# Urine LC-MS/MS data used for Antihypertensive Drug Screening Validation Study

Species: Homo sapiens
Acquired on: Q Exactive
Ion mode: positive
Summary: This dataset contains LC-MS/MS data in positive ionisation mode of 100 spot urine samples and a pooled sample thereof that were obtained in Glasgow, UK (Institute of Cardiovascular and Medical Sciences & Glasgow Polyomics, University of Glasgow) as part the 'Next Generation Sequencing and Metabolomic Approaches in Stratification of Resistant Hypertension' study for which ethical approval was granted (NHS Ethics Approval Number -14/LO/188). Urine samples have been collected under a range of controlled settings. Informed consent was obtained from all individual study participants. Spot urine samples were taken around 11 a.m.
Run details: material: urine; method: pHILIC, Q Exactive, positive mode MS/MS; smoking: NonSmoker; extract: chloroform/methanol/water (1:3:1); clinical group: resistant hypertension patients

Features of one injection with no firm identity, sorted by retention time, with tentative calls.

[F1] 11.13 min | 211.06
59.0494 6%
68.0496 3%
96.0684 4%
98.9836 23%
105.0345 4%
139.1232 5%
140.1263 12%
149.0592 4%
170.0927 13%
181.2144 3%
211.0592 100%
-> Low-mass fragments fit 68.0496 C4H6N+, 59.0494 C3H7O+.

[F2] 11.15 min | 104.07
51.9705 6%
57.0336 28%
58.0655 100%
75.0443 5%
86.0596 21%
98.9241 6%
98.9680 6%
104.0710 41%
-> Low-mass fragments fit 86.0596 C4H8NO+, 58.0655 C3H8N+, 57.0336 C3H5O+.

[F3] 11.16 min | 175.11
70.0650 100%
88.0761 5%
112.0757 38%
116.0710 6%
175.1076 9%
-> Low-mass fragments fit 116.0710 C5H10NO2+, 88.0761 C4H10NO+.

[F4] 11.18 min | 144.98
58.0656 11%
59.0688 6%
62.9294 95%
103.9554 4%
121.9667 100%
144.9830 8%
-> Reads as inorganic or metal-containing ion.

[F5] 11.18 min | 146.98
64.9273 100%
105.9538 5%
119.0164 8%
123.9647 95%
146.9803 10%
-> Reads as inorganic or metal-containing ion.

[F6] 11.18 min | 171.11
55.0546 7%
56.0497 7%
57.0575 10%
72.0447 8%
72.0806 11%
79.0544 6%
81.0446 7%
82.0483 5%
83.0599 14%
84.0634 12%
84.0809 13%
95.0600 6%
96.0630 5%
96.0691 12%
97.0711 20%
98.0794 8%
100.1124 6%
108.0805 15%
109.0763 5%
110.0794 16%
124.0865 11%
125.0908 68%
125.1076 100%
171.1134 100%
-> Low-mass fragments fit 124.0865 C6H10N3+, 100.1124 C6H14N+, 95.0600 C5H7N2+, 72.0806 C4H10N+.

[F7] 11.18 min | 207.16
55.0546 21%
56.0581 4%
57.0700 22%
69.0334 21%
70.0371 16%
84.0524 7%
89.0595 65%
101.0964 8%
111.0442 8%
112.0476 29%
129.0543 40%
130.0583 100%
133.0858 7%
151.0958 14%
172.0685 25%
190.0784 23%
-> Low-mass fragments fit 133.0858 C6H13O3+, 101.0964 C6H13O+, 89.0595 C4H9O2+, 57.0700 C4H9+. Possible markers: 89.0595 (polyethylene glycol unit).

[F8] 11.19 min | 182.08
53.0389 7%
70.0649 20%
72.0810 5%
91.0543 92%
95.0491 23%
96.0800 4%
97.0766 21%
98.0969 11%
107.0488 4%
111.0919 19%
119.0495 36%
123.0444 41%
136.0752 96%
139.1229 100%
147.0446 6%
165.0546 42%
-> Low-mass fragments fit 136.0752 C8H10NO+, 123.0444 C7H7O2+, 95.0491 C6H7O+, 91.0543 C7H7+, 70.0649 C4H8N+, 53.0389 C4H5+. Possible markers: 136.0752 (tyrosine immonium), 91.0543 (benzyl or tropylium), 70.0649 (proline immonium).

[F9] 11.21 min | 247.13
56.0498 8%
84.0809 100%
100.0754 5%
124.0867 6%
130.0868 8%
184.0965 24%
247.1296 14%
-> Low-mass fragments fit 124.0867 C6H10N3+, 84.0809 C5H10N+, 56.0498 C3H6N+. Possible markers: 84.0809 (lysine or pipecolate immonium).

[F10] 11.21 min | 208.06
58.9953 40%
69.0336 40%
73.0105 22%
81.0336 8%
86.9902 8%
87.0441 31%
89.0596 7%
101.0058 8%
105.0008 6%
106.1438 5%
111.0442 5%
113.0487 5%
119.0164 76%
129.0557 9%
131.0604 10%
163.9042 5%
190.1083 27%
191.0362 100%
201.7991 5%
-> Low-mass fragments fit 131.0604 C8H7N2+, 87.0441 C4H7O2+, 81.0336 C5H5O+, 69.0336 C4H5O+.

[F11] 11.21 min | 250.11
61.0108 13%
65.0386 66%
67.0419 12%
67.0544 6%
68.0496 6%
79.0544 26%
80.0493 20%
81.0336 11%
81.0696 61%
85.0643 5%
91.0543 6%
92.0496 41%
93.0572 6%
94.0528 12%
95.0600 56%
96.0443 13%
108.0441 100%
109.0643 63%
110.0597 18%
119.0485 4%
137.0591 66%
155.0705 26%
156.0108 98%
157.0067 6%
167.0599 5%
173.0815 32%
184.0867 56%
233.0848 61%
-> Low-mass fragments fit 95.0600 C5H7N2+, 92.0496 C6H6N+, 91.0543 C7H7+, 81.0696 C6H9+, 80.0493 C5H6N+, 79.0544 C6H7+, 68.0496 C4H6N+, 67.0544 C5H7+, 65.0386 C5H5+.

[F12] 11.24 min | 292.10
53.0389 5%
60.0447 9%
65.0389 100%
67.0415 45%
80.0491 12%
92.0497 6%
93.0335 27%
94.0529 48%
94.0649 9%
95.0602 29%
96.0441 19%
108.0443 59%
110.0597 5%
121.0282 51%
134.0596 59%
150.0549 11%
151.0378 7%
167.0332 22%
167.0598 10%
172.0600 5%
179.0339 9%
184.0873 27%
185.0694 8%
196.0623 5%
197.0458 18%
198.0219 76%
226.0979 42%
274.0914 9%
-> Low-mass fragments fit 134.0596 C8H8NO+, 108.0443 C6H6NO+, 96.0441 C5H6NO+, 95.0602 C5H7N2+, 94.0649 C6H8N+, 93.0335 C6H5O+, 92.0497 C6H6N+, 80.0491 C5H6N+, 65.0389 C5H5+, 60.0447 C2H6NO+, 53.0389 C4H5+.

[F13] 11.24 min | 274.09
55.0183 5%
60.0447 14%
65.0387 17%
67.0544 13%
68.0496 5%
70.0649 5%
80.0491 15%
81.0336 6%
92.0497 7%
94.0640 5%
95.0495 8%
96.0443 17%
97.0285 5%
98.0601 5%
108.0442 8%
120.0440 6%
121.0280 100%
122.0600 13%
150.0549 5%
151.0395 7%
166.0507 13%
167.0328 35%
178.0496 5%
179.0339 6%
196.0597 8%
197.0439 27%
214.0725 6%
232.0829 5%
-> Low-mass fragments fit 122.0600 C7H8NO+, 121.0280 C7H5O2+, 120.0440 C7H6NO+, 108.0442 C6H6NO+, 97.0285 C5H5O2+, 96.0443 C5H6NO+, 95.0495 C6H7O+, 92.0497 C6H6N+, 81.0336 C5H5O+, 80.0491 C5H6N+, 67.0544 C5H7+, 65.0387 C5H5+, 60.0447 C2H6NO+, 55.0183 C3H3O+.

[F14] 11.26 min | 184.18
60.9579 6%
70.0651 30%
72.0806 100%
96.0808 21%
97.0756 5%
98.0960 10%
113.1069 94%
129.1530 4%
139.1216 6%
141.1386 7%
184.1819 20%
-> Low-mass fragments fit 141.1386 C8H17N2+, 113.1069 C6H13N2+, 98.0960 C6H12N+, 96.0808 C6H10N+, 72.0806 C4H10N+, 70.0651 C4H8N+. Possible markers: 70.0651 (proline immonium).

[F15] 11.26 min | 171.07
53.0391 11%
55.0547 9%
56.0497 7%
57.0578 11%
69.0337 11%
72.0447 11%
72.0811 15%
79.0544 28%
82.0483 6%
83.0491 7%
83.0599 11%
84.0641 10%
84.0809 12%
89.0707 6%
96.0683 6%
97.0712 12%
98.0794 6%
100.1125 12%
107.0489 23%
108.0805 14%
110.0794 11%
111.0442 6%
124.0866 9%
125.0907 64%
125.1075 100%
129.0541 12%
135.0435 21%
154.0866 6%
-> Low-mass fragments fit 124.0866 C6H10N3+, 108.0805 C7H10N+, 84.0809 C5H10N+, 83.0599 C4H7N2+, 79.0544 C6H7+, 56.0497 C3H6N+, 55.0547 C4H7+.

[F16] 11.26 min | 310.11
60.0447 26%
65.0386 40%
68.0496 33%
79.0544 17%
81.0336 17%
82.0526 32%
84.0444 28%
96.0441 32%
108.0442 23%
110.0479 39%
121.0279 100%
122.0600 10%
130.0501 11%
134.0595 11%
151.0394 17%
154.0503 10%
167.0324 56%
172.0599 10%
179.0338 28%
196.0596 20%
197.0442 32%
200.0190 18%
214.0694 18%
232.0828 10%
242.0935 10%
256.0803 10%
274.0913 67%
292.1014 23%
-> Low-mass fragments fit 154.0503 C7H8NO3+, 130.0501 C5H8NO3+, 122.0600 C7H8NO+, 108.0442 C6H6NO+, 96.0441 C5H6NO+, 84.0444 C4H6NO+, 81.0336 C5H5O+, 79.0544 C6H7+, 68.0496 C4H6N+, 65.0386 C5H5+, 60.0447 C2H6NO+. Possible markers: 84.0444 (glutamate or glutamine fragment).

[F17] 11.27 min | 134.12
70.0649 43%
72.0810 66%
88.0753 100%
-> No annotation.

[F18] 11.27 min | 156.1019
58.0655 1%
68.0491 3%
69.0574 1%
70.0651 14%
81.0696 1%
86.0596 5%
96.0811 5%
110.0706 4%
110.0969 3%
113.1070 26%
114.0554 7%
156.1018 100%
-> Low-mass fragments fit 114.0554 C5H8NO2+, 110.0969 C7H12N+, 96.0811 C6H10N+, 86.0596 C4H8NO+, 70.0651 C4H8N+, 68.0491 C4H6N+. Possible markers: 70.0651 (proline immonium).

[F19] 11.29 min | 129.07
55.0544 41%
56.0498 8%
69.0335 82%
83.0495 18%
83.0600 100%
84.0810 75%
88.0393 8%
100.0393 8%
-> Not annotated.
